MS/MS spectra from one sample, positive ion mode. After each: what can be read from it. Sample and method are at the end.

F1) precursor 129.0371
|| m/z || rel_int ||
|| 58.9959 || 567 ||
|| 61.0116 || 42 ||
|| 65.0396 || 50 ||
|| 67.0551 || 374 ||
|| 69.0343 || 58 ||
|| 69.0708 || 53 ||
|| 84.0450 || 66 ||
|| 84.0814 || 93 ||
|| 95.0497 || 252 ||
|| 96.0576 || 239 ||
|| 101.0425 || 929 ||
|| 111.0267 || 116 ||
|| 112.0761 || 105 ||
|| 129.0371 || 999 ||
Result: Mass differences fit H2O to 111.0267, CO to 101.0425, H2S to 95.0497. Small ions: 95.0497 C6H7O+. No formula scored well. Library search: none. CE 27.5.

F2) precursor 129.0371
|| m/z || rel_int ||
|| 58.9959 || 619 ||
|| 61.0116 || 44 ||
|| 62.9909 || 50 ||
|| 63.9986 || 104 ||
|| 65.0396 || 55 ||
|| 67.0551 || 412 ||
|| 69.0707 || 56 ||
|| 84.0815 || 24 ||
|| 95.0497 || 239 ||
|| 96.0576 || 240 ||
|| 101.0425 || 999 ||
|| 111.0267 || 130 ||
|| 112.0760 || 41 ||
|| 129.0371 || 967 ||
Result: Mass differences fit H2O to 111.0267, CO to 101.0425, H2S to 95.0497. Likely formula C6H8OS ([M+H]+, ion C6H9OS+). (p = 0.75). CE 27.5.

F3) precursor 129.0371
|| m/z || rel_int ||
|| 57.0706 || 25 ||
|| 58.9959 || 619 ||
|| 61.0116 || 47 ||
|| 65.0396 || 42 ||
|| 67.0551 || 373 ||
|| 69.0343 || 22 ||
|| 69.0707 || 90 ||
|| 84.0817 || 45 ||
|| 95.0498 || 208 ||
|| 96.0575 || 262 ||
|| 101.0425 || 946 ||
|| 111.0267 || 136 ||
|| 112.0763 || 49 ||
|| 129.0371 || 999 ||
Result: Mass differences fit H2O to 111.0267, CO to 101.0425, H2S to 95.0498. Likely formula C6H8OS ([M+H]+, ion C6H9OS+). (p = 0.75). CE 27.5.

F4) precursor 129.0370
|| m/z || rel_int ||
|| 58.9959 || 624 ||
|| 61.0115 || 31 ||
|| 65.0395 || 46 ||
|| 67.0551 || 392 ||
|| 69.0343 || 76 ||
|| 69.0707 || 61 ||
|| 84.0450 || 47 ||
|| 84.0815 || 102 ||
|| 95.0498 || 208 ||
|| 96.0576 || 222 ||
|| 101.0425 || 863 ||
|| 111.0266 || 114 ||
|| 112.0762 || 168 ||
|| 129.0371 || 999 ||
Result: Mass differences fit H2O to 111.0266, CO to 101.0425, H2S to 95.0498. No formula scored well. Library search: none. CE 27.5.

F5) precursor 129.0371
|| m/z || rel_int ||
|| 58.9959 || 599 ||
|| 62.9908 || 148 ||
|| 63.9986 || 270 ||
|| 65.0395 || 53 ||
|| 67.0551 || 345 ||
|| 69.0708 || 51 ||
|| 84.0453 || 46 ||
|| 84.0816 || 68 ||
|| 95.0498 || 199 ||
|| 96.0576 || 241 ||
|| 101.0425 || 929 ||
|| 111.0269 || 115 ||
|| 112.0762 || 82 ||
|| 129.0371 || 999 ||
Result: Mass differences fit H2O to 111.0269, CO to 101.0425, H2S to 95.0498. Likely formula C6H8OS ([M+H]+, ion C6H9OS+). (p = 0.75). CE 27.5.

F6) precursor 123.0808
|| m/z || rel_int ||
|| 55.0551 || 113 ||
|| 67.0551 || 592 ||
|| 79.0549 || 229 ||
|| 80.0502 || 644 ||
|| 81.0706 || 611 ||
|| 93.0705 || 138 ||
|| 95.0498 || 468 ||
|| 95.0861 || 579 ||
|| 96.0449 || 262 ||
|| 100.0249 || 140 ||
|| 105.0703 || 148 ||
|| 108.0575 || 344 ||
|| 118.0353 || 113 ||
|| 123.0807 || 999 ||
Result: Mass differences fit H2O to 105.0703, CO to 95.0861, C2H4 to 95.0498, C2H2O to 81.0706. Likely formula C8H10O ([M+H]+, ion C8H11O+). (p = 0.93). CE 27.5.

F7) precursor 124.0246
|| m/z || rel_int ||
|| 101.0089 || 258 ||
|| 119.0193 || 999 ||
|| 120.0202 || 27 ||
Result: Likely magnesium adduct ion: MgC4H6NO2+. (p = 0.91). CE 27.5.

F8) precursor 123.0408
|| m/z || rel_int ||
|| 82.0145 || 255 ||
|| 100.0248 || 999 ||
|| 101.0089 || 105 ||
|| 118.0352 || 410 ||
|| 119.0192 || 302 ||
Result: Likely magnesium adduct ion: MgC4H7N2O+. (p = 0.82). CE 27.5.

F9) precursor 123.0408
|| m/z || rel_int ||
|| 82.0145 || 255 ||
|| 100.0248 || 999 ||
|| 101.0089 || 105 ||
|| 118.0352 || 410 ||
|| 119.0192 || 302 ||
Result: Likely magnesium adduct ion: MgC4H7N2O+. (p = 0.82). CE 27.5.

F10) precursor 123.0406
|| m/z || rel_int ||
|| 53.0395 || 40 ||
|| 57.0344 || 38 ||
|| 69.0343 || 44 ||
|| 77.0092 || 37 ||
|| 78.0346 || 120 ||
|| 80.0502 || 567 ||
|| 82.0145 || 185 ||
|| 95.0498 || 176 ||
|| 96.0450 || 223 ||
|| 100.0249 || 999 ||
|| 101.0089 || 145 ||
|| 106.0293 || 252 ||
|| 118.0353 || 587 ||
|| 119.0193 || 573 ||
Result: Likely magnesium adduct ion: MgC4H7N2O+. (p = 0.82). CE 27.5.

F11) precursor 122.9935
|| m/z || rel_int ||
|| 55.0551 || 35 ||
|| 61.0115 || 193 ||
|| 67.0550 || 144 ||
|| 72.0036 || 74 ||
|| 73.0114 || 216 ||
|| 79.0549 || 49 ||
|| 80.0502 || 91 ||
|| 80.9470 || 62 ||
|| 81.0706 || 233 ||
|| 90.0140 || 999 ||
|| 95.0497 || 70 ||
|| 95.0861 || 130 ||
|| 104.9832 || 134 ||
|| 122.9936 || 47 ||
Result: Mass differences fit H2O to 104.9832. No formula scored well. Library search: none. CE 27.5.

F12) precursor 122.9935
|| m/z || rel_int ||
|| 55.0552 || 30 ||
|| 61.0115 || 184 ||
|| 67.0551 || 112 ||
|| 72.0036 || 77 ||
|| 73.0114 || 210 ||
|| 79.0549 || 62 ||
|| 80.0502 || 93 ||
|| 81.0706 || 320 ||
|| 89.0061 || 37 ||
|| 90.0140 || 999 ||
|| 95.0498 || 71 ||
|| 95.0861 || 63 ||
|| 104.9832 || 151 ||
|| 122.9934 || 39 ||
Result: Mass differences fit H2O to 104.9832. No formula scored well. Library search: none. CE 27.5.

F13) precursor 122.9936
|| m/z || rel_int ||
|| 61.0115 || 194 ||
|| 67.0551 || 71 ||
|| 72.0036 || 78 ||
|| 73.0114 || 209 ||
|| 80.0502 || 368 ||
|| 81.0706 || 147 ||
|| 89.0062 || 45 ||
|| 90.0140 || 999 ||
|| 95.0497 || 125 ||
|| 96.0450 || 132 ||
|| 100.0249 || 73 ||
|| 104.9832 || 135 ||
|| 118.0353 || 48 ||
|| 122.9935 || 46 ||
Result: Mass differences fit H2O to 104.9832. No formula scored well. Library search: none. CE 27.5.

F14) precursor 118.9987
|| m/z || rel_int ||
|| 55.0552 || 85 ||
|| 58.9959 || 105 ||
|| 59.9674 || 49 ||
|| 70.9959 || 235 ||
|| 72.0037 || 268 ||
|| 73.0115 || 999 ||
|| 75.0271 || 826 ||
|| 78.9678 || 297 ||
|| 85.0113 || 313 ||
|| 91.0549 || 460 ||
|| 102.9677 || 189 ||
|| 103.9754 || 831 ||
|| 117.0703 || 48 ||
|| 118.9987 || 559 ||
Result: Mass differences fit H2S to 85.0113, CH4S to 70.9959. No formula scored well. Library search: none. CE 27.5.

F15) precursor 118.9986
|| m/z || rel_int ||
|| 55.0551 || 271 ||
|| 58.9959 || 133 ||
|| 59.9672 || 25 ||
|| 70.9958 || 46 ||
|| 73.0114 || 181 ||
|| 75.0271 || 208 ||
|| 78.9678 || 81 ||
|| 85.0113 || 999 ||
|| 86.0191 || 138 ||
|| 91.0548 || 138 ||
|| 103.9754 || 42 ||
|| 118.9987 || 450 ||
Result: Mass differences fit H2S to 85.0113. No formula scored well. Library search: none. CE 27.5.

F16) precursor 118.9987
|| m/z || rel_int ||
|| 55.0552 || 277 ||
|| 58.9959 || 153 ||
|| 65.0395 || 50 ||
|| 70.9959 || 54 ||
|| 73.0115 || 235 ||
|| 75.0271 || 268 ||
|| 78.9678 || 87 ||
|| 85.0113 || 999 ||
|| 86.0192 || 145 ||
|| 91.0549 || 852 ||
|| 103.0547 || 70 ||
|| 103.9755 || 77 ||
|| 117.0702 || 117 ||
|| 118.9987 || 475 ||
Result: Mass differences fit H2S to 85.0113. No formula scored well. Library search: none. CE 27.5.

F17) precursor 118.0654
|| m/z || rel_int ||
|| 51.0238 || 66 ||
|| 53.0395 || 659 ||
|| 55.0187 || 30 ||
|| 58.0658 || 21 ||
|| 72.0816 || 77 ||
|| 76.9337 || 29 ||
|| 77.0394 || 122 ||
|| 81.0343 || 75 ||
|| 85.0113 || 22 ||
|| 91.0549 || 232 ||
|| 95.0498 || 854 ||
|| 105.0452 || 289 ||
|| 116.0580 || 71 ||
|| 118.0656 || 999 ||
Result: Mass differences fit HCN to 91.0549. Best ion formula, uncertain: C8H8N+. The call may need more than this one scan. CE 27.5.

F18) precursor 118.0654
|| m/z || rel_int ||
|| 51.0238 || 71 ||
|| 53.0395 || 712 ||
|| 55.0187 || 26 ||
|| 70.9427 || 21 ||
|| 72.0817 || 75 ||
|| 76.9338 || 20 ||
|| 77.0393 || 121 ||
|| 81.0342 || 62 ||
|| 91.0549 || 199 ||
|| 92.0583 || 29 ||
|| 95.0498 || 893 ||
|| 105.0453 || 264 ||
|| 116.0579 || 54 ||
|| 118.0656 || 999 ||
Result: Mass differences fit HCN to 91.0549. Best ion formula, uncertain: C8H8N+. The call may need more than this one scan. CE 27.5.

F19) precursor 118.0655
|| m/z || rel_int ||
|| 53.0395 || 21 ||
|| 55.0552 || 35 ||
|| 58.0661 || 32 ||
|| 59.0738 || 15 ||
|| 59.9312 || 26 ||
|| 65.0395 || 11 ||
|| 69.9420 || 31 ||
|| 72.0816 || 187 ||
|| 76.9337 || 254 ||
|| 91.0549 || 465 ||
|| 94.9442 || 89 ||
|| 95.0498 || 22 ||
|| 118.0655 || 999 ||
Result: Mass differences fit HCN to 91.0549. Composition C8H8N+; not identified further. CE 27.5.

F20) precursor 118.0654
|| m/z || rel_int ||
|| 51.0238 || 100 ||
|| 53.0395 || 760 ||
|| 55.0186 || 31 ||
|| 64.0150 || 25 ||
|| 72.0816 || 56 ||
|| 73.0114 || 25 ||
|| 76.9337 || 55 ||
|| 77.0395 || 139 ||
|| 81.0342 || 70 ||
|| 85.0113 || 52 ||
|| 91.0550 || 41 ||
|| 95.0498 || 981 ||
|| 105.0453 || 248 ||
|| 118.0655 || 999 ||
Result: Best ion formula, uncertain: C8H8N+. The call may need more than this one scan. CE 27.5.

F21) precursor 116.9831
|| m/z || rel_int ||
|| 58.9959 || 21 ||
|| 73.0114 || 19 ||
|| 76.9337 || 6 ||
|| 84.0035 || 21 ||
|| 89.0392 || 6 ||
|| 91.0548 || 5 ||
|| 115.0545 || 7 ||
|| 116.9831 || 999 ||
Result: The ion at 58.9959 would be the monomer if this is a proton-bound dimer. No formula scored well. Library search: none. CE 27.5.

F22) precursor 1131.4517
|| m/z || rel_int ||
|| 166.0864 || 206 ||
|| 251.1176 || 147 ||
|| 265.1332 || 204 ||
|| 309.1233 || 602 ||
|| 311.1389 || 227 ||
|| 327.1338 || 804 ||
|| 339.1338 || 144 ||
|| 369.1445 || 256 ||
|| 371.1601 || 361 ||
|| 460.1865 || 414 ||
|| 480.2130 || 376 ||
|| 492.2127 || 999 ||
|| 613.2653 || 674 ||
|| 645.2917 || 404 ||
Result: No formula scored well. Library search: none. CE 27.5.

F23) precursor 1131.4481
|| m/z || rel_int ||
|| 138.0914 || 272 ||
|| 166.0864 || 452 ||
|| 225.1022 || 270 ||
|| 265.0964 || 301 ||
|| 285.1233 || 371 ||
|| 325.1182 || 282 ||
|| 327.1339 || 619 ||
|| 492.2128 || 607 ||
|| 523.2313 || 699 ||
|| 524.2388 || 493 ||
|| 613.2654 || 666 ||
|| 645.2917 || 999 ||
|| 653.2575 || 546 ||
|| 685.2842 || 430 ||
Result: Small ions: 138.0914 C8H12NO+. No formula scored well. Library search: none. CE 27.5.

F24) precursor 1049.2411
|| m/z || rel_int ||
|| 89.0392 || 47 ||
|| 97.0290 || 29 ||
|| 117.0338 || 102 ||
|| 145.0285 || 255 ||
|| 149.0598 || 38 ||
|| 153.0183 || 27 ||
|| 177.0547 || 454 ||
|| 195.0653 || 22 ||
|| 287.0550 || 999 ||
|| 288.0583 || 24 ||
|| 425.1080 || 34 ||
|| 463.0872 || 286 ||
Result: Best ion formula, uncertain: C46H49O28+. (p = 0.51). CE 27.5.

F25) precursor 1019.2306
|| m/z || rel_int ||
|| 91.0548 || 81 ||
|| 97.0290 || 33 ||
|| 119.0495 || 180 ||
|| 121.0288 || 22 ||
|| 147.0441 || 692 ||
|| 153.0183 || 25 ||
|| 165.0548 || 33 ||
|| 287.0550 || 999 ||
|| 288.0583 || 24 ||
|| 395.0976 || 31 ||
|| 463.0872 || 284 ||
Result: Best ion formula, uncertain: C45H47O27+. Likely class: Flavonoids. (p = 0.81). CE 27.5.

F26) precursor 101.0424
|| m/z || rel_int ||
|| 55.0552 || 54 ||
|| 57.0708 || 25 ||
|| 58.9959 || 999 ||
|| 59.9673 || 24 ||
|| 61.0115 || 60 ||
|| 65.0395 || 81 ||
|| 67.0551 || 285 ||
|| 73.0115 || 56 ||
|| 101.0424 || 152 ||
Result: Mass differences fit H2S to 67.0551, C3H6 to 58.9959. No formula scored well. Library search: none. CE 27.5.

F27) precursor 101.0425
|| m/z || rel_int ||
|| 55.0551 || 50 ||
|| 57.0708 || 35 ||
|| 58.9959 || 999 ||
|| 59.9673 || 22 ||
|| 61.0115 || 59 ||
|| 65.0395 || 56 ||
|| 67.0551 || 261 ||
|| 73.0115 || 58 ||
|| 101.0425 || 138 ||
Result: Mass differences fit H2S to 67.0551, C3H6 to 58.9959. No formula scored well. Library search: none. CE 27.5.

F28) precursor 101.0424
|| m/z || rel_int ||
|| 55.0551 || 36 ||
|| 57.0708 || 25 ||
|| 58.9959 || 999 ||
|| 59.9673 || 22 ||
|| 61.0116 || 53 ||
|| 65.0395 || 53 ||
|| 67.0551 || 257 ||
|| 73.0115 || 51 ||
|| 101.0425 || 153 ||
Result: Mass differences fit H2S to 67.0551, C3H6 to 58.9959. No formula scored well. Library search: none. CE 27.5.

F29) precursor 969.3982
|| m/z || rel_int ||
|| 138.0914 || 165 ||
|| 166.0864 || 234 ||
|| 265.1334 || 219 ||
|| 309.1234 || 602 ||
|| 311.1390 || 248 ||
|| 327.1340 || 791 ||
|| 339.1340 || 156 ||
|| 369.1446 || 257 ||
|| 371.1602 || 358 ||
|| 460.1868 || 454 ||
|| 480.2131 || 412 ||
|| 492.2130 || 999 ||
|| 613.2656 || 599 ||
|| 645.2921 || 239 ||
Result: Mass differences fit C12H20O10 to 645.2921. Small ions: 166.0864 C9H12NO2+, 138.0914 C8H12NO+. No formula scored well. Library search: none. CE 27.5.

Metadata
Source given for the study: Allium macrostemon
MS platform: Q Exactive
Title: Reference metabolome of Allium macrostemon, several tissues, redundant spectra removed
